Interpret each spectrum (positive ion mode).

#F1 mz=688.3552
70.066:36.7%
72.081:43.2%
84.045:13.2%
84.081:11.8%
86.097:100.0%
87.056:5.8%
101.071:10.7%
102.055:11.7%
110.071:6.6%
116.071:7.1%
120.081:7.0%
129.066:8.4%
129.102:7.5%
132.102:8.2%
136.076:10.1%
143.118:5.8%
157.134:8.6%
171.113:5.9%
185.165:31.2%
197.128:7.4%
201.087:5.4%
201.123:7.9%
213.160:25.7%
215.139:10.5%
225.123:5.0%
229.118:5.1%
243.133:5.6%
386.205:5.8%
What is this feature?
Small ions: 157.134 C8H17N2O+, 136.076 C8H10NO+, 129.066 C5H9N2O2+, 116.071 C5H10NO2+, 102.055 C4H8NO2+, 101.071 C4H9N2O+, 87.056 C3H7N2O+, 86.097 C5H12N+, 84.081 C5H10N+, 84.045 C4H6NO+, 72.081 C4H10N+, 70.066 C4H8N+. Possible markers: 86.097 (leucine or isoleucine immonium), 70.066 (proline immonium). Observed at 2.3 min.

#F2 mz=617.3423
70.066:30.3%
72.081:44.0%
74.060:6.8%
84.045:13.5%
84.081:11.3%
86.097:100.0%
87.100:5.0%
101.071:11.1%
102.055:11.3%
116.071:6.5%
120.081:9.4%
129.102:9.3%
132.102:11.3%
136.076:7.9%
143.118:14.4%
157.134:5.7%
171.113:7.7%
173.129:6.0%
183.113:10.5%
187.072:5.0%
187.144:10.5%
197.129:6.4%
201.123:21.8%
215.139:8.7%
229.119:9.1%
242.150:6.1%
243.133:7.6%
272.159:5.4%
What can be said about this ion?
Small ions: 136.076 C8H10NO+, 132.102 C6H14NO2+, 116.071 C5H10NO2+, 102.055 C4H8NO2+, 101.071 C4H9N2O+, 86.097 C5H12N+, 84.081 C5H10N+, 84.045 C4H6NO+, 74.060 C3H8NO+, 72.081 C4H10N+, 70.066 C4H8N+. Possible markers: 86.097 (leucine or isoleucine immonium), 70.066 (proline immonium). Observed at 2.3 min.

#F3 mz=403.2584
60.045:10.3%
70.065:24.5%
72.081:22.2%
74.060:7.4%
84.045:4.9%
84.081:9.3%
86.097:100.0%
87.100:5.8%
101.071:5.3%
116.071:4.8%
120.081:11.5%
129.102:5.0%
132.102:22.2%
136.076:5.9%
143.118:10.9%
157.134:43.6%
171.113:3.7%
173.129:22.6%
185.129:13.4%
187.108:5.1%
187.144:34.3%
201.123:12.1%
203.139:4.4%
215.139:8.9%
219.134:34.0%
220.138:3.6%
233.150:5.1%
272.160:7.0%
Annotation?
Small ions: 101.071 C4H9N2O+, 86.097 C5H12N+, 84.081 C5H10N+, 74.060 C3H8NO+, 72.081 C4H10N+, 70.065 C4H8N+, 60.045 C2H6NO+. Possible markers: 86.097 (leucine or isoleucine immonium), 70.065 (proline immonium). Candidate ion formulas, none certain: C23H35N2O4+ 0.45. Observed at 2.3 min.

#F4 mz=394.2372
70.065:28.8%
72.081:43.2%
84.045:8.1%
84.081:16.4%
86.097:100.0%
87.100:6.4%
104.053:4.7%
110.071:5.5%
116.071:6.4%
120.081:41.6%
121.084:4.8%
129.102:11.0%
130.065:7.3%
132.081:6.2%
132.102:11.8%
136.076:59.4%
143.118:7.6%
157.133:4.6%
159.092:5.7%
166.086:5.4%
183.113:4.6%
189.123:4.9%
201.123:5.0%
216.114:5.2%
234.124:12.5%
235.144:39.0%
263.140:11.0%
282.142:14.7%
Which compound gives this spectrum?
Tentative composition C17H36N3O5S+. Another ion of the same compound would help confirm this. Observed at 2.3 min.
Fragment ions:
- 70.065: C4H8N+
- 72.081: C4H10N+
- 84.045: C4H6NO+
- 84.081: C5H10N+
- 86.097: C5H12N+
- 104.053: C4H10NS+
- 110.071: C5H8N3+
- 116.071: C5H10NO2+
- 130.065: C9H8N+
- 132.081: C9H10N+
- 132.102: C6H14NO2+
- 136.076: C8H10NO+
- 143.118: C7H15N2O+
- 157.133: C8H17N2O+
- 159.092: C10H11N2+
- 166.086: C9H12NO2+
- 183.113: C9H15N2O2+
- 189.123: C8H17N2O3+
- 201.123: C9H17N2O3+
- 216.114: C12H14N3O+

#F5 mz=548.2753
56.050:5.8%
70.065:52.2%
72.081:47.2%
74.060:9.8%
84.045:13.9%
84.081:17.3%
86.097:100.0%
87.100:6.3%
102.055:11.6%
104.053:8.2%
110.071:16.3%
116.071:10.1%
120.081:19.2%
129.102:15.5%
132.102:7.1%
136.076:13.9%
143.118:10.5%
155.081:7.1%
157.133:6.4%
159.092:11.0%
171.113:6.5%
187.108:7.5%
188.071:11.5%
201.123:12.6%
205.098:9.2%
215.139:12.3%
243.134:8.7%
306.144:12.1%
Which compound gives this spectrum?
Small ions: 159.092 C10H11N2+, 116.071 C5H10NO2+, 102.055 C4H8NO2+, 86.097 C5H12N+, 84.081 C5H10N+, 84.045 C4H6NO+, 74.060 C3H8NO+, 72.081 C4H10N+, 70.065 C4H8N+, 56.050 C3H6N+. Possible markers: 86.097 (leucine or isoleucine immonium), 84.081 (lysine or pipecolate immonium), 70.065 (proline immonium). Observed at 2.3 min.

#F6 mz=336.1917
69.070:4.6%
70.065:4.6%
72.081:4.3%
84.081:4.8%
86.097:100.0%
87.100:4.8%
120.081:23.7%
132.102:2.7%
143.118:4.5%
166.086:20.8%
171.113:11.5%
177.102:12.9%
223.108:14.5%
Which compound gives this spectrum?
Tentatively Ile-Gly-Phe, CCC(C)C(N)C(=O)NCC(=O)NC(Cc1ccccc1)C(=O)O or a related isomer (C17H25N3O4, [M+H]+). Observed at 2.3 min.
Structure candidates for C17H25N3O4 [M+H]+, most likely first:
- Ile-Gly-Phe, CCC(C)C(N)C(=O)NCC(=O)NC(Cc1ccccc1)C(=O)O 0.61
- Leu-Gly-Phe, CC(C)CC(N)C(=O)NCC(=O)NC(Cc1ccccc1)C(=O)O 0.15
- other 0.24
Fragment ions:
- 69.070: C5H9+
- 70.065: C4H8N+
- 72.081: C4H10N+
- 84.081: C5H10N+
- 86.097: C5H12N+
- 143.118: C7H15N2O+
- 166.086: C9H12NO2+
- 171.113: C8H15N2O2+
- 177.102: C10H13N2O+
- 223.108: C11H15N2O3+

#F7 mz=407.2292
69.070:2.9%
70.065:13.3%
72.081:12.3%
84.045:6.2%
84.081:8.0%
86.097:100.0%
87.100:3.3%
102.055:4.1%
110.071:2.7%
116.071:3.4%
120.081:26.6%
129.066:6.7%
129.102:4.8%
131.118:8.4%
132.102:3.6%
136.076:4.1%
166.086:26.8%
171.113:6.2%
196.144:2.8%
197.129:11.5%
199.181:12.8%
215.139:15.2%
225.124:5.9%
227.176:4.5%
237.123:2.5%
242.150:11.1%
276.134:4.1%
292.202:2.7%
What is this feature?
Tentatively Leu-Gln-Phe, CC(C)CC(N)C(=O)NC(CCC(N)=O)C(=O)NC(Cc1ccccc1)C(=O)O or a related isomer (C20H30N4O5, [M+H]+). Observed at 2.3 min.
Structure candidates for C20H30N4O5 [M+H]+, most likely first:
- Ile-Gln-Phe, CCC(C)C(N)C(=O)NC(CCC(N)=O)C(=O)NC(Cc1ccccc1)C(=O)O 0.30
- Leu-Gln-Phe, CC(C)CC(N)C(=O)NC(CCC(N)=O)C(=O)NC(Cc1ccccc1)C(=O)O 0.11
- other 0.59
Fragment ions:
- 70.065: C4H8N+
- 72.081: C4H10N+
- 84.045: C4H6NO+
- 84.081: C5H10N+
- 86.097: C5H12N+
- 102.055: C4H8NO2+
- 129.066: C5H9N2O2+
- 131.118: C6H15N2O+
- 136.076: C8H10NO+
- 166.086: C9H12NO2+
- 171.113: C8H15N2O2+
- 197.129: C10H17N2O2+
- 199.181: C11H23N2O+
- 215.139: C10H19N2O3+
- 225.124: C11H17N2O3+
- 227.176: C12H23N2O2+
- 242.150: C11H20N3O3+
- 276.134: C14H18N3O3+

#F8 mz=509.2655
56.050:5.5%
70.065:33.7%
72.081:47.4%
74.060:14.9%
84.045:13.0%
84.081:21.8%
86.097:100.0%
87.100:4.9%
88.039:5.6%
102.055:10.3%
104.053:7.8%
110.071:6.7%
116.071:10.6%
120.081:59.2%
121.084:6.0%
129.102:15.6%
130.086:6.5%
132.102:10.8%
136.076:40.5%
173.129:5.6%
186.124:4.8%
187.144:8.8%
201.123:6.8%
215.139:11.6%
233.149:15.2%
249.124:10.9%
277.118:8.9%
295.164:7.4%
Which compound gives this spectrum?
Tentative composition C21H41N4O8S+. Another ion of the same compound would help confirm this. Observed at 2.3 min.
Fragment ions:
- 56.050: C3H6N+
- 70.065: C4H8N+
- 72.081: C4H10N+
- 74.060: C3H8NO+
- 84.045: C4H6NO+
- 84.081: C5H10N+
- 86.097: C5H12N+
- 88.039: C3H6NO2+
- 102.055: C4H8NO2+
- 104.053: C4H10NS+
- 110.071: C5H8N3+
- 116.071: C5H10NO2+
- 130.086: C6H12NO2+
- 132.102: C6H14NO2+
- 136.076: C8H10NO+
- 173.129: C8H17N2O2+
- 186.124: C8H16N3O2+
- 187.144: C9H19N2O2+
- 201.123: C9H17N2O3+
- 215.139: C10H19N2O3+
- 233.149: C10H21N2O4+
- 249.124: C13H17N2O3+
- 277.118: C14H17N2O4+

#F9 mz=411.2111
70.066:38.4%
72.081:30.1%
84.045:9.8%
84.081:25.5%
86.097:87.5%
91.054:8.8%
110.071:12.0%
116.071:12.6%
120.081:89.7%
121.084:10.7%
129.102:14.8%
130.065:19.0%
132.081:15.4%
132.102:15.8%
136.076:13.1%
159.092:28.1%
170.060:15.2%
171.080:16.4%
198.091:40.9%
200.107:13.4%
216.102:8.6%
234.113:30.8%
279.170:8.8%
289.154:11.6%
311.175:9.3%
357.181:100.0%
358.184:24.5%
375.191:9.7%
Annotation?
C20H31N2O7+; most likely C20H30N2O7 as [M+H]+. No structure assigned. Class: Carboxylic acids and derivatives. Observed at 2.3 min.
Fragment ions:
- 70.066: C4H8N+
- 72.081: C4H10N+
- 84.045: C4H6NO+
- 84.081: C5H10N+
- 86.097: C5H12N+
- 91.054: C7H7+
- 116.071: C5H10NO2+
- 130.065: C9H8N+
- 132.081: C9H10N+
- 132.102: C6H14NO2+
- 136.076: C8H10NO+
- 159.092: C10H11N2+
- 170.060: C11H8NO+
- 171.080: C12H11O+
- 198.091: C13H12NO+
- 200.107: C13H14NO+
- 216.102: C13H14NO2+
- 234.113: C13H16NO3+
- 279.170: C15H23N2O3+
- 289.154: C16H21N2O3+
- 311.175: C19H23N2O2+
- 357.181: C20H25N2O4+ (loss of 3 H2O)
- 375.191: C20H27N2O5+ (loss of 2 H2O)

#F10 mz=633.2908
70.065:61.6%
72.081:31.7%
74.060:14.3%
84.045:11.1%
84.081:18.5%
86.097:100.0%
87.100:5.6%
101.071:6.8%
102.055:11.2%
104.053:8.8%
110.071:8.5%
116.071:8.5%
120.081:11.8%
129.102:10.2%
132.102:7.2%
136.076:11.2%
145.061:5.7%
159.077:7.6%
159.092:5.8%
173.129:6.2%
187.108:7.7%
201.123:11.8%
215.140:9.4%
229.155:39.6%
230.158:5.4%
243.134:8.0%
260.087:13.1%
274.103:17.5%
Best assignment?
Small ions: 159.092 C10H11N2+, 159.077 C6H11N2O3+, 145.061 C5H9N2O3+, 116.071 C5H10NO2+, 102.055 C4H8NO2+, 101.071 C4H9N2O+, 86.097 C5H12N+, 84.081 C5H10N+, 84.045 C4H6NO+, 74.060 C3H8NO+, 72.081 C4H10N+, 70.065 C4H8N+. Possible markers: 86.097 (leucine or isoleucine immonium), 84.081 (lysine or pipecolate immonium), 70.065 (proline immonium). Observed at 2.3 min.

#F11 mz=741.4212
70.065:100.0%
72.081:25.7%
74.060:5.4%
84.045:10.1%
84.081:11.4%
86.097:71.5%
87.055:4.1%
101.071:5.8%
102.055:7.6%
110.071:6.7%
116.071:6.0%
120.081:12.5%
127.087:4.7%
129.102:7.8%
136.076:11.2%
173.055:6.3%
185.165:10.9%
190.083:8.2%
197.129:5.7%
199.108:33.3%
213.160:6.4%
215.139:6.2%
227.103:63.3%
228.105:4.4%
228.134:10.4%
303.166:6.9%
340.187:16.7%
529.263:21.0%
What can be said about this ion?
Small ions: 173.055 C6H9N2O4+, 116.071 C5H10NO2+, 110.071 C5H8N3+, 102.055 C4H8NO2+, 101.071 C4H9N2O+, 86.097 C5H12N+, 84.081 C5H10N+, 84.045 C4H6NO+, 74.060 C3H8NO+, 72.081 C4H10N+, 70.065 C4H8N+. Possible markers: 86.097 (leucine or isoleucine immonium), 70.065 (proline immonium). Observed at 2.4 min.

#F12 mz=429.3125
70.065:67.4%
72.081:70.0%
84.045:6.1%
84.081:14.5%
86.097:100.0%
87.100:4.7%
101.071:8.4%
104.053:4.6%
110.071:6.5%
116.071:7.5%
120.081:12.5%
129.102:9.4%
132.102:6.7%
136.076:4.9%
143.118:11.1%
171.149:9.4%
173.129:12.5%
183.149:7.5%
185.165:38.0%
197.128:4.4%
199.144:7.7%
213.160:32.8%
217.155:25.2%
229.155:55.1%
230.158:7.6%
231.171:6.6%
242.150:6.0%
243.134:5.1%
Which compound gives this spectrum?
Small ions: 116.071 C5H10NO2+, 101.071 C4H9N2O+, 86.097 C5H12N+, 84.081 C5H10N+, 84.045 C4H6NO+, 72.081 C4H10N+, 70.065 C4H8N+. Possible markers: 86.097 (leucine or isoleucine immonium), 70.065 (proline immonium). Candidate ion formulas, none certain: C26H41N2O3+ 0.22. Observed at 2.4 min.

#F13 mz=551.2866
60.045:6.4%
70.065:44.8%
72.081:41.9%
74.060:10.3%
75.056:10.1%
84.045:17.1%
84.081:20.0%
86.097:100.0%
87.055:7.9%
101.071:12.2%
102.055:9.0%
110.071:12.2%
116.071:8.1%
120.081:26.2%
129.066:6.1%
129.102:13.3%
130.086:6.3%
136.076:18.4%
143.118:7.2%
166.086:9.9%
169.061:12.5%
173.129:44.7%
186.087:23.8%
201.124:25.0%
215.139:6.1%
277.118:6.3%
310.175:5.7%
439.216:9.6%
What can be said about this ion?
Tentative composition C22H43N6O8S+. Another ion of the same compound would help confirm this. Observed at 2.4 min.
Fragment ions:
- 60.045: C2H6NO+
- 70.065: C4H8N+
- 72.081: C4H10N+
- 74.060: C3H8NO+
- 75.056: C2H7N2O+
- 84.045: C4H6NO+
- 84.081: C5H10N+
- 86.097: C5H12N+
- 87.055: C3H7N2O+
- 101.071: C4H9N2O+
- 102.055: C4H8NO2+
- 110.071: C5H8N3+
- 116.071: C5H10NO2+
- 129.066: C5H9N2O2+
- 130.086: C6H12NO2+
- 136.076: C8H10NO+
- 143.118: C7H15N2O+
- 166.086: C9H12NO2+
- 169.061: C7H9N2O3+
- 173.129: C8H17N2O2+
- 186.087: C7H12N3O3+
- 201.124: C9H17N2O3+
- 215.139: C10H19N2O3+
- 277.118: C14H17N2O4+

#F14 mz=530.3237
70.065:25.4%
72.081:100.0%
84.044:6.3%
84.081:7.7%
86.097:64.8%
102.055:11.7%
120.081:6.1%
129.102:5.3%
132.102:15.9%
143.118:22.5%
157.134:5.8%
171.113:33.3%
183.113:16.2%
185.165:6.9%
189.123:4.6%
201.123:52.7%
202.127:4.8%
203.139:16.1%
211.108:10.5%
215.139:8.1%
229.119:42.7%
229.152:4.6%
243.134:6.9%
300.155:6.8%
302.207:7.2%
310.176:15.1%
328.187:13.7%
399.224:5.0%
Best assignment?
Small ions: 102.055 C4H8NO2+, 86.097 C5H12N+, 84.081 C5H10N+, 84.044 C4H6NO+, 72.081 C4H10N+, 70.065 C4H8N+. Possible markers: 86.097 (leucine or isoleucine immonium), 70.065 (proline immonium). Observed at 2.4 min.

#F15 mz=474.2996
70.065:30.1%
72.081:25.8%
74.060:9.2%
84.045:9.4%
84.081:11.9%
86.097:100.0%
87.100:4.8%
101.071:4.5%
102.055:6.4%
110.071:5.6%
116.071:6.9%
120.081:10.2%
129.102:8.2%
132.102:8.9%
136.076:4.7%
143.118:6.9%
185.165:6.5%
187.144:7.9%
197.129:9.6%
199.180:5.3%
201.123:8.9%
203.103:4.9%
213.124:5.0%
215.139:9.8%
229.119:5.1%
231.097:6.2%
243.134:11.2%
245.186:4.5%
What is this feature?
Tentative composition C22H41N4O7+. What was isolated is the M+1 isotope of that ion. Observed at 2.4 min.

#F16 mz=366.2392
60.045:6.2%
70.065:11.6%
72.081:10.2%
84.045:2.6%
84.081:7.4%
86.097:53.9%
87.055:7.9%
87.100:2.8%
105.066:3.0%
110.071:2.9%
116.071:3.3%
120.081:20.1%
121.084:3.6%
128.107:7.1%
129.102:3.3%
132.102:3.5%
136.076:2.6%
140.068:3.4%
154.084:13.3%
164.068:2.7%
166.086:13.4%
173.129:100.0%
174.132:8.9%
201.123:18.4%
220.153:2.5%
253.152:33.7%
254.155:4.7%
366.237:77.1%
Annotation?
Small ions: 87.055 C3H7N2O+, 86.097 C5H12N+, 84.081 C5H10N+, 72.081 C4H10N+, 70.065 C4H8N+, 60.045 C2H6NO+. Possible markers: 86.097 (leucine or isoleucine immonium). Observed at 2.4 min.

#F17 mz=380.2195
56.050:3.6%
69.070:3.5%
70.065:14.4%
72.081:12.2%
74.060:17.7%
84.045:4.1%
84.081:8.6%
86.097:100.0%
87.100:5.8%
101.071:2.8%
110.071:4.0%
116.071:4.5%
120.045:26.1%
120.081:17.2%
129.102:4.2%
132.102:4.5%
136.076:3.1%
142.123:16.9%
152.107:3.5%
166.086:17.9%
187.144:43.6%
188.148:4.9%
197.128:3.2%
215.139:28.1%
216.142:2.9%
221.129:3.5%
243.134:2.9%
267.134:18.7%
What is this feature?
Tentatively Thr-Ile-Phe, CCC(C)C(NC(=O)C(N)C(C)O)C(=O)NC(Cc1ccccc1)C(=O)O or a related isomer (C19H29N3O5, [M+H]+). Class: Polypeptides. Observed at 2.4 min.
Structure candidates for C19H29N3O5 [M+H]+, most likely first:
- Ile-Thr-Phe, CCC(C)C(N)C(=O)NC(C(=O)NC(Cc1ccccc1)C(=O)O)C(C)O 0.30
- Leu-Thr-Phe, CC(C)CC(N)C(=O)NC(C(=O)NC(Cc1ccccc1)C(=O)O)C(C)O 0.08
- Thr-Ile-Phe, CCC(C)C(NC(=O)C(N)C(C)O)C(=O)NC(Cc1ccccc1)C(=O)O 0.03
- other 0.59
Fragment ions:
- 70.065: C4H8N+
- 72.081: C4H10N+
- 74.060: C3H8NO+
- 84.045: C4H6NO+
- 84.081: C5H10N+
- 86.097: C5H12N+
- 110.071: C5H8N3+
- 116.071: C5H10NO2+
- 120.045: C7H6NO+
- 132.102: C6H14NO2+
- 142.123: C8H16NO+
- 166.086: C9H12NO2+
- 187.144: C9H19N2O2+
- 215.139: C10H19N2O3+
- 267.134: C13H19N2O4+

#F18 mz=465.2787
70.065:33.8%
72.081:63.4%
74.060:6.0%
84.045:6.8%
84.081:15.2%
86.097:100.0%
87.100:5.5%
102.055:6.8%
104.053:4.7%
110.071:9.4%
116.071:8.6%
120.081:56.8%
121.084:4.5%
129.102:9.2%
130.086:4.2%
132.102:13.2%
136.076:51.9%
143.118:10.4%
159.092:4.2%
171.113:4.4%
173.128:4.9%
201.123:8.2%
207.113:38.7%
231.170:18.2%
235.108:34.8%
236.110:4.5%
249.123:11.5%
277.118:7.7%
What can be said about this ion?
Small ions: 116.071 C5H10NO2+, 102.055 C4H8NO2+, 86.097 C5H12N+, 84.081 C5H10N+, 84.045 C4H6NO+, 74.060 C3H8NO+, 72.081 C4H10N+, 70.065 C4H8N+. Possible markers: 86.097 (leucine or isoleucine immonium), 84.081 (lysine or pipecolate immonium), 70.065 (proline immonium). Candidate ion formulas, none certain: C25H41N2O4S+ 0.18. Observed at 2.4 min.

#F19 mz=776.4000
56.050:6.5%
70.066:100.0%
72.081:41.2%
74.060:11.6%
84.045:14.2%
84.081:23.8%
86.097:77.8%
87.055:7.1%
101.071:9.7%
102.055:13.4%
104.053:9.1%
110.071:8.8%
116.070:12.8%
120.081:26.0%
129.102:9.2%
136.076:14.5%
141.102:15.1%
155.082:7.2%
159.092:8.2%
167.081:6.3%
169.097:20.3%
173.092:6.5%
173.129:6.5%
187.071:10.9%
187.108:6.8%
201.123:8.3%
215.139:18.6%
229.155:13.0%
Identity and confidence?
Small ions: 173.092 C7H13N2O3+, 159.092 C10H11N2+, 141.102 C7H13N2O+, 116.070 C5H10NO2+, 110.071 C5H8N3+, 102.055 C4H8NO2+, 101.071 C4H9N2O+, 87.055 C3H7N2O+, 86.097 C5H12N+, 84.081 C5H10N+, 84.045 C4H6NO+, 74.060 C3H8NO+, 72.081 C4H10N+, 70.066 C4H8N+, 56.050 C3H6N+. Possible markers: 86.097 (leucine or isoleucine immonium), 84.081 (lysine or pipecolate immonium), 70.066 (proline immonium). Observed at 2.4 min.

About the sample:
Sample origin: Mus musculus
Acquired on: Q Exactive
Study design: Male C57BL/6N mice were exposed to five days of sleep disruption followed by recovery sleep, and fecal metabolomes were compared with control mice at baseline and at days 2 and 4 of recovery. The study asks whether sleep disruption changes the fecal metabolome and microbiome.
Method: C18 UHPLC, Q Exactive, positive mode
Material: feces
Strain: C57BL/6N
Data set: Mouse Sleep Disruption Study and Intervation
